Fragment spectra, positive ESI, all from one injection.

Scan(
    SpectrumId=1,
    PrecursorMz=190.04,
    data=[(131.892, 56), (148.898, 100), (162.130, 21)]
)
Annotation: Likely inorganic or metal-containing ion. This scan alone may not settle the call. tR 739 s.

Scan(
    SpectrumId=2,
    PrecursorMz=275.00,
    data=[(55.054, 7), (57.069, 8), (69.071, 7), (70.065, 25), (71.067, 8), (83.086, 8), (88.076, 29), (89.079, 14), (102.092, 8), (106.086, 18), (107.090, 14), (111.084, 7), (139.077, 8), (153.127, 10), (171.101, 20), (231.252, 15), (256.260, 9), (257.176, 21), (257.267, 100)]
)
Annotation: Formula: undetermined. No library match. tR 728 s.

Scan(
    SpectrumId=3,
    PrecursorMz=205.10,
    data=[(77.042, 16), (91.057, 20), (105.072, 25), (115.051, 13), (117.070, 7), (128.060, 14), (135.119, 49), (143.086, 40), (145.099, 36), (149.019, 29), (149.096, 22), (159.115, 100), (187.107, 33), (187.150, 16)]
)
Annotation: Small ions: 143.086 C11H11+, 117.070 C9H9+. Formula: undetermined. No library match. tR 735 s.

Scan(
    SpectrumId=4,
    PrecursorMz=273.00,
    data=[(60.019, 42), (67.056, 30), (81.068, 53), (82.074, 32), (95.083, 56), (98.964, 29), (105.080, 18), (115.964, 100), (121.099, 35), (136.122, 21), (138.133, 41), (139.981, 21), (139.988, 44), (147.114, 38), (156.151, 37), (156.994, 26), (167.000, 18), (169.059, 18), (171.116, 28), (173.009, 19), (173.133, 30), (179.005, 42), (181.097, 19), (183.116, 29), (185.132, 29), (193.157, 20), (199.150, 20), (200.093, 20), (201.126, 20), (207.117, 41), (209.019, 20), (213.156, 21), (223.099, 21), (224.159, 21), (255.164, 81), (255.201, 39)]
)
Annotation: Likely inorganic or metal-containing ion. This scan alone may not settle the call. tR 725 s.

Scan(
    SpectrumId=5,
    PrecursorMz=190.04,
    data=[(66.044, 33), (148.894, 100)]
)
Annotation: Likely inorganic or metal-containing ion. This scan alone may not settle the call. tR 708 s.

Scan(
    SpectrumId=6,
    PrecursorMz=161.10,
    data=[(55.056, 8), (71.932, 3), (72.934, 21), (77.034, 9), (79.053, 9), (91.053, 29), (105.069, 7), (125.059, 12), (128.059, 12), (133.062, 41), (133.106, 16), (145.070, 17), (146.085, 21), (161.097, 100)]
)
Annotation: Likely inorganic or metal-containing ion. This scan alone may not settle the call. tR 708 s.

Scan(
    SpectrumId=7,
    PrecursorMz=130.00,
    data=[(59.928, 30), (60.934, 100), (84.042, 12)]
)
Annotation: Likely inorganic or metal-containing ion. tR 709 s.

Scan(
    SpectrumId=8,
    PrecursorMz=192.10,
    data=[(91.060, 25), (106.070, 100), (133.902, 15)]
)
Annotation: Likely inorganic or metal-containing ion. This scan alone may not settle the call. tR 731 s.

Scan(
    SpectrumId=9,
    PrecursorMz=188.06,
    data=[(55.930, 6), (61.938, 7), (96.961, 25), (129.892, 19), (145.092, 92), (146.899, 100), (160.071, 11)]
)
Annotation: Likely inorganic or metal-containing ion. This scan alone may not settle the call. tR 736 s.

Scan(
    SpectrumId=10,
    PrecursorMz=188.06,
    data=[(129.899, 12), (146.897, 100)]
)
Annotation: Likely inorganic or metal-containing ion. This scan alone may not settle the call. tR 705 s.

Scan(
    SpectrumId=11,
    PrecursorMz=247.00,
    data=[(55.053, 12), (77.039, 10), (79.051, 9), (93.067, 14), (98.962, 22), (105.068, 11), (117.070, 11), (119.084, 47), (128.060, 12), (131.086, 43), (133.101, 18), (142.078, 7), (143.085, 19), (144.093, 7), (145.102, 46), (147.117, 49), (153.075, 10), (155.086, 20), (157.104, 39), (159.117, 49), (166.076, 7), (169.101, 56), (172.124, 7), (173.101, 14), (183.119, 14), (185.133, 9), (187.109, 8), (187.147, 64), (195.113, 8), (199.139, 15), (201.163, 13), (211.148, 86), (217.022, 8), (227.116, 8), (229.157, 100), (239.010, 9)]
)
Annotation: Small ions: 77.039 C6H5+. Formula: undetermined. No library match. tR 740 s.

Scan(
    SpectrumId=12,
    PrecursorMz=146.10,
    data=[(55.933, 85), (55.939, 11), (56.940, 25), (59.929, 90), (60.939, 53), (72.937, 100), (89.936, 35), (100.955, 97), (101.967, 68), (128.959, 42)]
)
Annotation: Likely inorganic or metal-containing ion. tR 711 s.

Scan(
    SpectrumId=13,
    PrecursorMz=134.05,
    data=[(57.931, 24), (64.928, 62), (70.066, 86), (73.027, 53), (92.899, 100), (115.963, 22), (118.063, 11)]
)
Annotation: Likely inorganic or metal-containing ion. This scan alone may not settle the call. tR 731 s.

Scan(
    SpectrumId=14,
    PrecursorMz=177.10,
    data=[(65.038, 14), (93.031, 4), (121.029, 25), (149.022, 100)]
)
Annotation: Likely inorganic or metal-containing ion. This scan alone may not settle the call. tR 737 s.

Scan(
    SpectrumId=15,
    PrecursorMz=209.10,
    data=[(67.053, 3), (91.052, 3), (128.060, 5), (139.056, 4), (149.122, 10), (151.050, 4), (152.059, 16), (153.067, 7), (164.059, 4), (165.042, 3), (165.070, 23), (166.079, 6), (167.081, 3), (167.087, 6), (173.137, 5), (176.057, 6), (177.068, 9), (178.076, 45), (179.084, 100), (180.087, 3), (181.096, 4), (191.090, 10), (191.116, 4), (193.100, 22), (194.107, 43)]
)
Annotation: Likely inorganic or metal-containing ion. This scan alone may not settle the call. tR 740 s.

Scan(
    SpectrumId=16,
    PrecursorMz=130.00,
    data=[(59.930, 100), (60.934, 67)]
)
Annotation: Likely inorganic or metal-containing ion. This scan alone may not settle the call. tR 711 s.

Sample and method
Organism or sample type: Mus musculus
Acquired on: ABI Sciex 5600 TripleTOF
Preparation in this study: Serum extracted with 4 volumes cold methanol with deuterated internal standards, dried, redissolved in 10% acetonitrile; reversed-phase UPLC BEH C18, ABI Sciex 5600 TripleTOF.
Treatment: none (chow diet)
Material: serum
Genotype: Ahr heterozygous (Ahr+/-)
Sample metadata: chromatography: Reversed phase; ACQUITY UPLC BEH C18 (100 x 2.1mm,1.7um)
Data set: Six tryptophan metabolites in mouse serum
